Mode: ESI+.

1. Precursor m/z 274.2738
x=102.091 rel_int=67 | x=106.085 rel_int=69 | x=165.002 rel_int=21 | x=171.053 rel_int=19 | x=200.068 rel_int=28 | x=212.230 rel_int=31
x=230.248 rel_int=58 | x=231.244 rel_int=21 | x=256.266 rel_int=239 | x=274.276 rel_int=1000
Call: Ion C16H36NO2+, likely [M+H]+ of C16H35NO2; structure open. RT 4.9 min.

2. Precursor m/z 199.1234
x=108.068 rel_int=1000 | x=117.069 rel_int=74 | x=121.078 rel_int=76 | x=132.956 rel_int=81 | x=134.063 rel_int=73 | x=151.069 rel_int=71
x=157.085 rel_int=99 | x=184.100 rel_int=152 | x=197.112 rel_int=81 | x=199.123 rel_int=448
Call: Ion C13H15N2+, likely [M+H]+ of C13H14N2; structure open. RT 4.6 min.
Peak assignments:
  199.123 C13H15N2+ precursor
  117.069 C9H9+

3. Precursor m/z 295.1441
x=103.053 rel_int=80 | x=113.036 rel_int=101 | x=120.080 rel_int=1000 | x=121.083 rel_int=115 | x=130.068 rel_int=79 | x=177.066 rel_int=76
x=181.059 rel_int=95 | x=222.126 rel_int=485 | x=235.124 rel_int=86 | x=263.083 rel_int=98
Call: Ion C18H19N2O2+, likely [M+H]+ of C18H18N2O2; structure open. RT 3.7 min.
Peak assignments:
  235.124 C16H15N2+
  222.126 C16H16N+
  177.066 C9H9N2O2+
  120.080 C8H10N+
  103.053 C8H7+

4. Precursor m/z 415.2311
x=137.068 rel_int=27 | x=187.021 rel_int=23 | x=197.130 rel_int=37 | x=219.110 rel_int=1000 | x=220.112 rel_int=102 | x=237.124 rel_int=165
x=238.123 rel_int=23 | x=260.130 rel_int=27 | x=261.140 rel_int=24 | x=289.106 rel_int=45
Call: Best ion formula, uncertain: C20H32N4NaO4+. RT 1.6 min.

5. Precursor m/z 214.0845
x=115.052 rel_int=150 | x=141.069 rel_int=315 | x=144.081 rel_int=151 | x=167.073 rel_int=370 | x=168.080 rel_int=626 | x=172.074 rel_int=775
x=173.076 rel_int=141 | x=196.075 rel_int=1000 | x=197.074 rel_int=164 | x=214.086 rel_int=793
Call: Best ion formula, uncertain: C13H12NO2+. RT 3.6 min.
Peak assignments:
  196.075 C13H10NO+
  172.074 C11H10NO+
  168.080 C12H10N+
  144.081 C10H10N+
  141.069 C11H9+

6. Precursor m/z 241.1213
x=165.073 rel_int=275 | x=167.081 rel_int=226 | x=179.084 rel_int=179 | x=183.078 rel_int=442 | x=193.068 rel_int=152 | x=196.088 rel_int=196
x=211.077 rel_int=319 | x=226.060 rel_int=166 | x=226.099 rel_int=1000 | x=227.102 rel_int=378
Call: Best ion formula, uncertain: C16H17O2+. Some main peaks are unassigned, so the spectrum may be mixed. RT 5.0 min.

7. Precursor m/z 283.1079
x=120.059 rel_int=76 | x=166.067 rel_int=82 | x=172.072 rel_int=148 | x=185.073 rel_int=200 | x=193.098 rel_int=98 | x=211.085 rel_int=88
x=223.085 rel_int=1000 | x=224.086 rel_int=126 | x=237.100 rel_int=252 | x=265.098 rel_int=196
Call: Ion C16H15N2O3+, likely [M+H]+ of C16H14N2O3; structure open. RT 4.4 min.
Peak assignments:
  265.098 C16H13N2O2+
  237.100 C15H13N2O+
  223.085 C14H11N2O+
  211.085 C13H11N2O+

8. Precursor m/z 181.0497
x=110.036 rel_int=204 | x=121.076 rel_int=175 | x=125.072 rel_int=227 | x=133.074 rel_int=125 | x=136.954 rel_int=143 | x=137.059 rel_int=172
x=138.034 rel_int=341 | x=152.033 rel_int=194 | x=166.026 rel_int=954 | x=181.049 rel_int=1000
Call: Ion C9H9O4+, likely [M+H]+ of C9H8O4; structure open. RT 2.4 min.

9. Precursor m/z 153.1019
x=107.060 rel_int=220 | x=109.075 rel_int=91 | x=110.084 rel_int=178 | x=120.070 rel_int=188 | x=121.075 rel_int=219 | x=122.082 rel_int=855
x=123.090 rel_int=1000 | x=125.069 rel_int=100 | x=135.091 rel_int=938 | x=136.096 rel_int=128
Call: Ion C8H13N2O+, likely [M+H]+ of C8H12N2O; structure open. Class: Diazines. RT 1.1 min.
Peak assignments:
  135.091 C8H11N2+
  121.075 C7H9N2+
  109.075 C6H9N2+
  107.060 C6H7N2+
Candidates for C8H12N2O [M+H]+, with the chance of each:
  0.14 2-(3,6-dimethylpyrazin-2-yl)ethanol, Cc1cnc(C)c(CCO)n1
  0.04 CCc1cncc(CCO)n1 (in silico)
  0.03 Cc1cnc(CCO)c(C)n1 (in silico)
  0.03 CCc1cnc(CCO)cn1 (in silico)
  0.76 none of these

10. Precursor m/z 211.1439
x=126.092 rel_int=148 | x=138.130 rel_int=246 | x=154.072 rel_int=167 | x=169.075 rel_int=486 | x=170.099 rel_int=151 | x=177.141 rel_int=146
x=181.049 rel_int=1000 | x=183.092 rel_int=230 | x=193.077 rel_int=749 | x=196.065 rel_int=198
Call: Best ion formula, uncertain: C11H19N2O2+. Some main peaks are unassigned, so the spectrum may be mixed. RT 4.4 min.

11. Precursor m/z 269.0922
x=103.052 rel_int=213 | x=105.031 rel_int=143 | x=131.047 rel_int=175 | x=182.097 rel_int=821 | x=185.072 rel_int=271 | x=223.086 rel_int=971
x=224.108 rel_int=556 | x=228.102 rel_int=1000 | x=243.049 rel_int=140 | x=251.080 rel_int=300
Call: Ion C15H13N2O3+, likely [M+H]+ of C15H12N2O3; structure open. Some main peaks are unassigned, so the spectrum may be mixed. RT 4.3 min.

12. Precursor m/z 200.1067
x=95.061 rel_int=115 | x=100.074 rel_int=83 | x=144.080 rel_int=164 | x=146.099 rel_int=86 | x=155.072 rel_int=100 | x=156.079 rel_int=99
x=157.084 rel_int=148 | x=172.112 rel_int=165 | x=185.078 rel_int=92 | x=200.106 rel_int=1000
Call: Ion C13H14NO+, likely [M+H]+ of C13H13NO; structure open. RT 3.5 min.

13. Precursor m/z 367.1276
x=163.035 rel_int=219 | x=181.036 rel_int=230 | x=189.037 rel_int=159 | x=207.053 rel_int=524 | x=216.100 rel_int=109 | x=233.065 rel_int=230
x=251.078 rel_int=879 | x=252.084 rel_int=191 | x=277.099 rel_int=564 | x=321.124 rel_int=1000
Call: Candidate ion formulas, none certain: C12H23N4O7S+ 0.15. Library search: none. RT 2.0 min.

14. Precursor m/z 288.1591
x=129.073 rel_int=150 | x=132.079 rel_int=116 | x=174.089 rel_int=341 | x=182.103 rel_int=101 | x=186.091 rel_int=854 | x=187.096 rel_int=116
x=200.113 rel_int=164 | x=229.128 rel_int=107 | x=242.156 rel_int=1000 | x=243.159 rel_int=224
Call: Composition C17H22NO3+; not identified further. A better scan would help confirm this. RT 4.9 min.

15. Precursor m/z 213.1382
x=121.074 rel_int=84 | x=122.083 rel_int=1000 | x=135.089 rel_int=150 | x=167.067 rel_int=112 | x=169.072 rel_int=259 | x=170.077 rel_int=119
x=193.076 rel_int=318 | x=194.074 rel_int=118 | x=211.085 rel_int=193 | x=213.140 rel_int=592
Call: Ion C14H17N2+, likely [M+H]+ of C14H16N2; structure open. RT 4.8 min.

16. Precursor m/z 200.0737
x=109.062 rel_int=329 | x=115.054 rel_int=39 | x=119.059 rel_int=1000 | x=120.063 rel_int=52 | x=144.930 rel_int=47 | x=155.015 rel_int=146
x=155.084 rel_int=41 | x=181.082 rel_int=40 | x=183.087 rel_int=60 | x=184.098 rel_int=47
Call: Composition C9H14NO2S+; not identified further. Some main peaks are unassigned, so the spectrum may be mixed. RT 4.1 min.

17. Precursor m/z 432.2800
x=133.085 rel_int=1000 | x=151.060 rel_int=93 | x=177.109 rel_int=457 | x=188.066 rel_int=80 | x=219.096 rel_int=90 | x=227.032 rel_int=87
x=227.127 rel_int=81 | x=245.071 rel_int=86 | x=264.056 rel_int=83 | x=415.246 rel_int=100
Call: Best ion formula, uncertain: C18H42NO10+. Another ion of the same compound would help confirm this. RT 2.9 min.
Peak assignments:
  227.127 C12H19O4+
  151.060 C5H11O5+
  133.085 C6H13O3+

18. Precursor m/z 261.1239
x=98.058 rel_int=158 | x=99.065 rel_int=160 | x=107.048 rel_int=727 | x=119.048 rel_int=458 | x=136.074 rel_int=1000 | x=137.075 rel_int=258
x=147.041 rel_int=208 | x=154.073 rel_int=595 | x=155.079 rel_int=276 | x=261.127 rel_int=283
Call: Tentatively cyclo(tyrosyl-prolyl), O=C1NC(Cc2ccc(O)cc2)C(=O)N2CCCC12 or a related isomer (C14H16N2O3, [M+H]+). Class: Carboxylic acids and derivatives. RT 1.5 min.
Peak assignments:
  136.074 C8H10NO+
  119.048 C8H7O+
  107.048 C7H7O+
Candidates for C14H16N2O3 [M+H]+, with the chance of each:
  0.58 cyclo(tyrosyl-prolyl), O=C1NC(Cc2ccc(O)cc2)C(=O)N2CCCC12
  0.42 none of these

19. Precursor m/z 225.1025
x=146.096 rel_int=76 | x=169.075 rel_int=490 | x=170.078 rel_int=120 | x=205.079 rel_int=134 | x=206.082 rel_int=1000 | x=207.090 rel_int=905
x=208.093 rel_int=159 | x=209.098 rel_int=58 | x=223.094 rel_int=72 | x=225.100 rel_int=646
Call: Best ion formula, uncertain: C14H13N2O+. The call may need more than this one scan. RT 5.1 min.
Peak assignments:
  207.090 C14H11N2+
  169.075 C11H9N2+

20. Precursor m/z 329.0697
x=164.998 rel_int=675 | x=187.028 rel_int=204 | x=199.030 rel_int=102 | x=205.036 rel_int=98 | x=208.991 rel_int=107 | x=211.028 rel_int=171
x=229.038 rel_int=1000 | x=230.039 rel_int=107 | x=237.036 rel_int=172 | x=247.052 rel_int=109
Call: No confident formula. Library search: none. RT 3.1 min.

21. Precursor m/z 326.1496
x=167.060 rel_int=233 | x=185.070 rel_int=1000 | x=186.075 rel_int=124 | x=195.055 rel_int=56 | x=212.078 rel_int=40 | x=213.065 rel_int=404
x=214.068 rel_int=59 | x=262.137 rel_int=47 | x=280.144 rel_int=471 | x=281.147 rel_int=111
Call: Tentatively CC(C)CC(NC(=O)c1cc2c(cn1)[nH]c1ccccc12)C(=O)O or a related isomer (C18H19N3O3, [M+H]+). Class: Carboxylic acids and derivatives. RT 5.5 min.
Peak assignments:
  280.144 C17H18N3O+
  213.065 C12H9N2O2+
  195.055 C12H7N2O+
  185.070 C11H9N2O+
  167.060 C11H7N2+
Candidates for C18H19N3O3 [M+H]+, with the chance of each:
  0.43 CC(C)CC(NC(=O)c1cc2c(cn1)[nH]c1ccccc12)C(=O)O
  0.07 CCC(C)C(NC(=O)c1cc2c(cn1)[nH]c1ccccc12)C(=O)O
  0.50 none of these

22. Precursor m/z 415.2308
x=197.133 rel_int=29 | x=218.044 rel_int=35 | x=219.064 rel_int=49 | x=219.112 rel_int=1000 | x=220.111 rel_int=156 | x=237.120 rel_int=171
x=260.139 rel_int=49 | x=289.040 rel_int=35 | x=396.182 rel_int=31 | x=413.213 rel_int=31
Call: Best ion formula, uncertain: C20H32N4NaO4+. RT 1.5 min.
Peak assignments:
  237.120 C10H18N2NaO3+
  220.111 C16H14N+

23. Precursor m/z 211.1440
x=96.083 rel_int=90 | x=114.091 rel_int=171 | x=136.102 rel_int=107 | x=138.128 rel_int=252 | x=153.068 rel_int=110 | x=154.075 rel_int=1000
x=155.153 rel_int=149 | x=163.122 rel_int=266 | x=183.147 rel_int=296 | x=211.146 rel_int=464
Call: Composition C11H19N2O2+; not identified further. RT 2.6 min.

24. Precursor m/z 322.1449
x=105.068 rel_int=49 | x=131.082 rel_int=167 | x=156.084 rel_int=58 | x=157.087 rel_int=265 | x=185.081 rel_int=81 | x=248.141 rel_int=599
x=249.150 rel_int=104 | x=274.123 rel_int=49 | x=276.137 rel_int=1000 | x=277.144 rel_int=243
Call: Candidate ion formulas, none certain: C12H24N3O5S+ 0.11. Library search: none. RT 4.9 min.

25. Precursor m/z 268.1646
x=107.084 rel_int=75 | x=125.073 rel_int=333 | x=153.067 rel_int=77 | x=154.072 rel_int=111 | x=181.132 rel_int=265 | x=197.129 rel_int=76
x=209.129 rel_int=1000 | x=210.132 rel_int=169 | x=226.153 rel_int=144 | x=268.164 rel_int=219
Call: Ion C13H22N3O3+, likely [M+H]+ of C13H21N3O3; structure open. A better scan would help confirm this. RT 1.2 min.
Peak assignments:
  268.164 C13H22N3O3+ precursor
  226.153 C11H20N3O2+
  209.129 C11H17N2O2+
  197.129 C10H17N2O2+
  181.132 C10H17N2O+

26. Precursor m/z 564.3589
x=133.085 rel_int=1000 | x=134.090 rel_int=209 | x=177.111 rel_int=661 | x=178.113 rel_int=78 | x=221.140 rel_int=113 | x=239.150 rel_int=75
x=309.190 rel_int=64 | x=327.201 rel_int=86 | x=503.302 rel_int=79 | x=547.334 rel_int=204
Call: Likely dodecaethylene glycol, OCCOCCOCCOCCOCCOCCOCCOCCOCCOCCOCCOCCO (C24H50O13, [M+NH4]+). Class: Organooxygen compounds. RT 3.2 min.
Peak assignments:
  547.334 C24H51O13+
  503.302 C22H47O12+
  327.201 C14H31O8+
  309.190 C14H29O7+
  177.111 C8H17O4+
  133.085 C6H13O3+
Candidates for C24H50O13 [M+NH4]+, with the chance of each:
  0.77 dodecaethylene glycol, OCCOCCOCCOCCOCCOCCOCCOCCOCCOCCOCCOCCO
  0.23 none of these

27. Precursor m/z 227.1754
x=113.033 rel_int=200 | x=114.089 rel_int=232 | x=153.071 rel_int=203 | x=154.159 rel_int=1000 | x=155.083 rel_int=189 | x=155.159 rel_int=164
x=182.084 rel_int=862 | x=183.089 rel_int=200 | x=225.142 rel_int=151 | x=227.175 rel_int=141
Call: Best ion formula, uncertain: C12H23N2O2+. Some main peaks are unassigned, so the spectrum may be mixed. RT 3.6 min.

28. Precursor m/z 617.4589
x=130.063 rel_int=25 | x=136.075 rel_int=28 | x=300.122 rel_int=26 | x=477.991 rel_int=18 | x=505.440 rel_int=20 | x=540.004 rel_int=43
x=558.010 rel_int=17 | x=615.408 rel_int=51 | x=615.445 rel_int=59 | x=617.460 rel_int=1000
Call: Best ion formula, uncertain: C32H66NaO9+. Another ion of the same compound would help confirm this. RT 8.0 min.

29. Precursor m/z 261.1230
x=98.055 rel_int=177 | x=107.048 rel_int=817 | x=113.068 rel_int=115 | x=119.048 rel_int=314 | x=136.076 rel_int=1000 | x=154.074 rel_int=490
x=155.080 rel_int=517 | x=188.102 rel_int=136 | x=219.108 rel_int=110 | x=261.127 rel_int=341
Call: [M+H]+ of C14H16N2O3; probably cyclo(tyrosyl-prolyl), O=C1NC(Cc2ccc(O)cc2)C(=O)N2CCCC12 or a near isomer. Class: Carboxylic acids and derivatives. RT 1.5 min.
Peak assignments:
  155.080 C7H11N2O2+
  136.076 C8H10NO+
  119.048 C8H7O+
  107.048 C7H7O+
Candidates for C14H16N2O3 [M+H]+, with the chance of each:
  0.84 cyclo(tyrosyl-prolyl), O=C1NC(Cc2ccc(O)cc2)C(=O)N2CCCC12
  0.16 none of these

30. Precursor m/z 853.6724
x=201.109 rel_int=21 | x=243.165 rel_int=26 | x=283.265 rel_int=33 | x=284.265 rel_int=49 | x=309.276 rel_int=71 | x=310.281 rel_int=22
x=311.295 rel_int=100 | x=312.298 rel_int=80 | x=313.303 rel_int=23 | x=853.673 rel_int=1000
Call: Best ion formula, uncertain: C48H94NaO10+. Another ion of the same compound would help confirm this. RT 8.4 min.

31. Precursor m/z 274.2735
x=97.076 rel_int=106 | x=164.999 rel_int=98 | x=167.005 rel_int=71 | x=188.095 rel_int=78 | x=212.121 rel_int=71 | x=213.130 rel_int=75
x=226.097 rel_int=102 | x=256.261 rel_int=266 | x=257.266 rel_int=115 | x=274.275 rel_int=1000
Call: Best ion formula, uncertain: C16H36NO2+. RT 5.0 min.

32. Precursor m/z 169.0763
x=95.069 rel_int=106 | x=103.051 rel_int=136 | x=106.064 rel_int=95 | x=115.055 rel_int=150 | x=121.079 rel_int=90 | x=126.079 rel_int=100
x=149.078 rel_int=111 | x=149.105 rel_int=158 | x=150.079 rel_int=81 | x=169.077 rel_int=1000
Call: Composition C11H9N2+; not identified further. A better scan would help confirm this. RT 2.6 min.

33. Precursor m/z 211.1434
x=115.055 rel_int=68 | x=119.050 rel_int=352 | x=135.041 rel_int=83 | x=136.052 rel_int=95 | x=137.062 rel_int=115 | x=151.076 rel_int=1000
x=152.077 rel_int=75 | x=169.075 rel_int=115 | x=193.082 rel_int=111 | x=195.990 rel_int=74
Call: Ion C11H19N2O2+, likely [M+H]+ of C11H18N2O2; structure open. RT 2.3 min.
Peak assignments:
  151.076 C9H11O2+
  115.055 C9H7+

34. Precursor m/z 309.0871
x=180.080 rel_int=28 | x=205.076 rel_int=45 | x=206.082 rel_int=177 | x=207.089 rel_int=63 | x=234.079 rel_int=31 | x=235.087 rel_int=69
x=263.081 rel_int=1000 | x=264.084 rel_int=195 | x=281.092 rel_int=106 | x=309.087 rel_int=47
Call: Likely Flazin, O=C(O)c1cc2c([nH]c3ccccc32)c(-c2ccc(CO)o2)n1 (C17H12N2O4, [M+H]+). Class: Harmala alkaloids. RT 3.8 min.
Peak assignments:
  309.087 C17H13N2O4+ precursor
  281.092 C16H13N2O3+
  263.081 C16H11N2O2+
  235.087 C15H11N2O+
  205.076 C14H9N2+
Candidates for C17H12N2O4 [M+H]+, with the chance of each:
  0.81 Flazin, O=C(O)c1cc2c([nH]c3ccccc32)c(-c2ccc(CO)o2)n1
  0.19 none of these

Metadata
Species: Actinomycetes
Preparation in this study: Actinomycete culture extracts (ethyl acetate, DCM/MeOH and other fractions); UltiMate 3000 UPLC with Bruker Maxis Q-TOF, ESI.
Study design: Actinomycete strains were extracted with different solvents and profiled by LC-MS/MS to mine peptides and other novel compounds. The design compares extracts of several strains and extraction fractions.
Data set: T ISH SEVEN STRAIN MODELLING
